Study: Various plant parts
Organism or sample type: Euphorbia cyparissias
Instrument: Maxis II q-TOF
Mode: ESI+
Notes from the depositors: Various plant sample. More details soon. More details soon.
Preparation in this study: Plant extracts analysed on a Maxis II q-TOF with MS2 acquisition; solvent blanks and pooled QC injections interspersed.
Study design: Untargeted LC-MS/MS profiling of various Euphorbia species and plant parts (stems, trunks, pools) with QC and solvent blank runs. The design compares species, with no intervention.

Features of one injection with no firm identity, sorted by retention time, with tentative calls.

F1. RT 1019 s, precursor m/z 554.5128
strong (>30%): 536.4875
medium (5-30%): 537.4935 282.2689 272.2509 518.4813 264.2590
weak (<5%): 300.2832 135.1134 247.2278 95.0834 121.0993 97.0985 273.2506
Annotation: Ion formula C34H68NO4+; adduct and structure open. This scan alone may not settle the call. Some main peaks are unassigned, so the spectrum may be mixed.

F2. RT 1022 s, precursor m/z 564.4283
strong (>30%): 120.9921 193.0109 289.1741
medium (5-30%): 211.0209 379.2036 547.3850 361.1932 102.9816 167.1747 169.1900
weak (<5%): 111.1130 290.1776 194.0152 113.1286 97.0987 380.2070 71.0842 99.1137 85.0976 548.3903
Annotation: Ion formula C30H62NO6S+; adduct and structure open. This scan alone may not settle the call.

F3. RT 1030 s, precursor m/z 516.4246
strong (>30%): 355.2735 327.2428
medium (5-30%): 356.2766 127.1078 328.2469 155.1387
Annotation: Ion formula C29H58NO6+; adduct and structure open. This scan alone may not settle the call.

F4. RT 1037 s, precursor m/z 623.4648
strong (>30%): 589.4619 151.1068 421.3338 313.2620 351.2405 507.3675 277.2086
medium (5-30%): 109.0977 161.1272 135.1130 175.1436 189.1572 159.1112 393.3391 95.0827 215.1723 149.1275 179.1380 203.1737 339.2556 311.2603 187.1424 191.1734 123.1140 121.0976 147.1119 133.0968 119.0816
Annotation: Ion formula probably C40H63O5+. This scan alone may not settle the call. Some main peaks are unassigned, so the spectrum may be mixed.

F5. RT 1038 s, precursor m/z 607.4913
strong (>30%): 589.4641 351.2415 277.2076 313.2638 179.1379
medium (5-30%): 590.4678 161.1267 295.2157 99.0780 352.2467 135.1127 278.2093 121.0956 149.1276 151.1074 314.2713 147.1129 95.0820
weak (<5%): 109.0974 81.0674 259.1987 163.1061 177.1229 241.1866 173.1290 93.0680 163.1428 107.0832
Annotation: Ion formula probably C37H67O6+. This scan alone may not settle the call. Some main peaks are unassigned, so the spectrum may be mixed.

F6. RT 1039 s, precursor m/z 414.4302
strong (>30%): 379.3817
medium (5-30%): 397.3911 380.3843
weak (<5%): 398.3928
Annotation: Likely formula C26H52O2 ([M+NH4]+, ion C26H56NO2+).

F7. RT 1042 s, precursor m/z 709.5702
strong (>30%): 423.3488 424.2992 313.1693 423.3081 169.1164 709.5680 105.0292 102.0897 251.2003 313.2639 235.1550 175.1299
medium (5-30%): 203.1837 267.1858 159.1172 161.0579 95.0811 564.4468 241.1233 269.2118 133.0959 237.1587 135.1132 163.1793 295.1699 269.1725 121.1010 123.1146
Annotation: Ion formula probably C41H77N2O7+. Another ion of the same compound would help confirm this.
Fragment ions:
- 709.5680 = precursor
- 423.3488 = C26H47O4+
- 313.2639 = C21H33N2+
- 295.1699 = C20H23O2+
- 269.2118 = C16H29O3+
- 267.1858 = C18H23N2+
- 251.2003 = C16H27O2+
- 241.1233 = C16H17O2+
- 237.1587 = C13H21N2O2+
- 235.1550 = C11H23O5+
- 161.0579 = C10H9O2+
- 159.1172 = C12H15+
- 135.1132 = C5H15N2O2+
- 105.0292 = C2H5N2O3+
- 102.0897 = C5H12NO+

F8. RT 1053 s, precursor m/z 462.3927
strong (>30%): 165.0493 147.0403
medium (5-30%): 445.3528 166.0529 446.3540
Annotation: Ion formula probably C29H52NO3+. Some main peaks are unassigned, so the spectrum may be mixed.

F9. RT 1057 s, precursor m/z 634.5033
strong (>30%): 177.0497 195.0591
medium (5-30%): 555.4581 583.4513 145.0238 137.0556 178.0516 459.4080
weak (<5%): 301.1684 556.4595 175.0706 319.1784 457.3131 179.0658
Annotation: Ion formula probably C38H68NO6+. This scan alone may not settle the call. Some main peaks are unassigned, so the spectrum may be mixed.

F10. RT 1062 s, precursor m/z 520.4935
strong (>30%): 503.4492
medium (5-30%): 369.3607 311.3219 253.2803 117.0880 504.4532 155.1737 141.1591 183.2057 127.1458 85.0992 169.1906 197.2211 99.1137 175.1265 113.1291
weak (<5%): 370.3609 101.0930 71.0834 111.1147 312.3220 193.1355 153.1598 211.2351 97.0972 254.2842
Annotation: Ion formula C30H66NO5+; adduct and structure open. This scan alone may not settle the call. Some main peaks are unassigned, so the spectrum may be mixed.

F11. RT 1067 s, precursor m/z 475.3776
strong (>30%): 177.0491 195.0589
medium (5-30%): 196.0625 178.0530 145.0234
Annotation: Ion formula C30H51O4+; adduct and structure open. This scan alone may not settle the call. Some main peaks are unassigned, so the spectrum may be mixed.

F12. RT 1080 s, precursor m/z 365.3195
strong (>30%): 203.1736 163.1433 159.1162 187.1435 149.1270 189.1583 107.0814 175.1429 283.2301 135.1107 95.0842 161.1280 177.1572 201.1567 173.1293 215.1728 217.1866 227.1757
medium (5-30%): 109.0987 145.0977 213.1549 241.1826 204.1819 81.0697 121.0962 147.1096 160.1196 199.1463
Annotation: Small ions: 135.1107 C5H15N2O2+. Ranked ion formulas (unconfirmed): C22H41N2O2+, score 0.09. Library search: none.

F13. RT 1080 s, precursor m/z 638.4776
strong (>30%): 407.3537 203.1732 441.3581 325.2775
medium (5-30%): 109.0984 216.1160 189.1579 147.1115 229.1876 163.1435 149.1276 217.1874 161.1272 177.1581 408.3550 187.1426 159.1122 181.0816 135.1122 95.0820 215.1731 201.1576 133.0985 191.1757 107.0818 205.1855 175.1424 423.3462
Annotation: Ion formula C40H64NO5+; adduct and structure open. This scan alone may not settle the call. Some main peaks are unassigned, so the spectrum may be mixed.

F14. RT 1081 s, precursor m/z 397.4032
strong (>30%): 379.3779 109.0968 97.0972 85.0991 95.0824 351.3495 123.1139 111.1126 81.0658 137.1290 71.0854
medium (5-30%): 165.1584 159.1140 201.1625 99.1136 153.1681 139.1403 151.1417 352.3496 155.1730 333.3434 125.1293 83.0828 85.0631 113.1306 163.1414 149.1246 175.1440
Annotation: Ion formula probably C26H53O2+. This scan alone may not settle the call.

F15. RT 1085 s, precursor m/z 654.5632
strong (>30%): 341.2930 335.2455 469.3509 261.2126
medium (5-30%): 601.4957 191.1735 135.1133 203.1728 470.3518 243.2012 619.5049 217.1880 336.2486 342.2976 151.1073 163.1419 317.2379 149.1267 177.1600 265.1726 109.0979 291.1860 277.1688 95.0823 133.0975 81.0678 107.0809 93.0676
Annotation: Ion formula probably C39H76NO6+. This scan alone may not settle the call.

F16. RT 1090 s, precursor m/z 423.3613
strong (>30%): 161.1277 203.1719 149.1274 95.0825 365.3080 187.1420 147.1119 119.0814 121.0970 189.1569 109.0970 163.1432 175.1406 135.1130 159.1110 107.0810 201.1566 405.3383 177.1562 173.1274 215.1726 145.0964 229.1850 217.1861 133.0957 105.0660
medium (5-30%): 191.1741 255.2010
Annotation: Ion formula probably C30H47O+.

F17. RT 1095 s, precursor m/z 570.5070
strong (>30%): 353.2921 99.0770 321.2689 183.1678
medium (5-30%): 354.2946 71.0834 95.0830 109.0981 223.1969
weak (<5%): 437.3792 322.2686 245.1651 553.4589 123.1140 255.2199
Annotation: Ion formula probably C34H68NO5+. Some main peaks are unassigned, so the spectrum may be mixed.

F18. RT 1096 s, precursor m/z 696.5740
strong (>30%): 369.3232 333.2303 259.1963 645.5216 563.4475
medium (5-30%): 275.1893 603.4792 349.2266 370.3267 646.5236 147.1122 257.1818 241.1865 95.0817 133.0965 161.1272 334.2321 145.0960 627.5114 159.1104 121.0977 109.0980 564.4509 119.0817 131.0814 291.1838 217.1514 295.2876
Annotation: Ion formula C41H78NO7+; adduct and structure open. This scan alone may not settle the call.
Fragment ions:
- 627.5114 = C37H71O7+ (loss of C4H7N)

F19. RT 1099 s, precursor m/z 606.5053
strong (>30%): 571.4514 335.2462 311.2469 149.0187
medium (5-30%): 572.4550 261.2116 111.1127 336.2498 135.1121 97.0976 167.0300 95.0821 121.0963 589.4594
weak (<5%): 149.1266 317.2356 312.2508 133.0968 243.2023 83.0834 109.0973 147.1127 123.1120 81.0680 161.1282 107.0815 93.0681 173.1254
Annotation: Ion formula probably C37H68NO5+. Some main peaks are unassigned, so the spectrum may be mixed.
